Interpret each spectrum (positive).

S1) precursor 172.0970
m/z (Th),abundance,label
148.9771,100,
172.0968,97,C8H14NO3+ (precursor)
129.1023,93,
109.1013,59,
67.0544,47,C5H7+
113.0598,41,C6H9O2+ (C2H5NO lost)
85.0648,40,C5H9O+ (C3H5NO2 lost)
111.0805,38,C7H11O+ (CH3NO2 lost)
130.9665,37,
83.0492,34,C5H7O+ (C3H7NO2 lost)
95.0492,33,C6H7O+ (C2H7NO2 lost)
153.0912,30,
81.0700,26,C6H9+ (C2H5NO3 lost)
89.0710,26,
109.0649,23,C7H9O+ (CH5NO2 lost)
111.0441,21,C6H7O2+ (C2H7NO lost)
125.9611,21,
84.0808,20,C5H10N+ (C3H4O3 lost)
139.0728,19,
100.0758,18,C5H10NO+ (C3H4O2 lost)
153.9821,17,
57.0702,17,C4H9+
113.0234,17,C5H5O3+ (C3H9N lost)
85.0285,16,C4H5O2+ (C4H9NO lost)
126.0914,16,C7H12NO+ (CH2O2 lost)
150.0142,15,
70.0652,15,C4H8N+
107.9504,15,
83.0856,15,C6H11+ (C2H3NO3 lost)
114.0914,14,C6H12NO+ (C2H2O2 lost)
72.0445,14,C3H6NO+
71.0493,14,C4H7O+
154.0847,13,
69.0337,13,C4H5O+
112.0757,12,C6H10NO+ (C2H4O2 lost)
127.0754,12,C7H11O2+ (CH3NO lost)
ID: Tentative composition C8H14NO3+. Eluted at 0.6 min.

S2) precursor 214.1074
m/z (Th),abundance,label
172.0969,100,C8H14NO3+ (C2H2O lost)
151.0730,48,
214.1076,26,C10H16NO4+ (precursor)
85.0648,20,C5H9O+
139.0728,19,
57.0702,13,C4H9+
165.0660,13,
86.0964,12,C5H12N+
197.0808,10,C10H13O4+ (NH3 lost)
70.0652,9,C4H8N+
67.0544,9,C5H7+
163.0727,8,
137.0599,8,C8H9O2+ (C2H7NO2 lost)
113.0234,7,C5H5O3+
179.0702,6,C10H11O3+ (H2O + NH3 lost)
173.1004,5,
81.0699,5,C6H9+
83.0492,5,C5H7O+
109.0648,5,C7H9O+
97.0649,5,C6H9O+
85.0285,4,C4H5O2+
195.0768,4,
127.0391,4,
97.0285,4,
95.0492,4,
155.0340,4,
125.0237,4,
152.0775,3,
55.0546,3,
154.0862,3,
196.0975,3,
ID: Likely formula C10H15NO4 ([M+H]+, ion C10H16NO4+). Eluted at 0.6 min.

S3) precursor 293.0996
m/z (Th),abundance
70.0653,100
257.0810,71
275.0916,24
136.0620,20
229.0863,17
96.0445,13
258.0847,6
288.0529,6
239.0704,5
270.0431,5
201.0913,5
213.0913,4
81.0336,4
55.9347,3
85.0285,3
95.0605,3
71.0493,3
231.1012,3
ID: Small ions: 136.0620 C5H6N5+, 96.0445 C5H6NO+, 70.0653 C4H8N+. Often a marker: 136.0620 (protonated adenine), 70.0653 (proline immonium); isomers are possible. Eluted at 0.6 min.

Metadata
Source given for the study: Alternaria
Mass spectrometer: Q Exactive
Extract: ethyl acetate
Material: fungal culture extract
Time: 3 weeks
Method: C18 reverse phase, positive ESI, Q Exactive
Project: Chemical and Genetic Fungal Diversity
Accession: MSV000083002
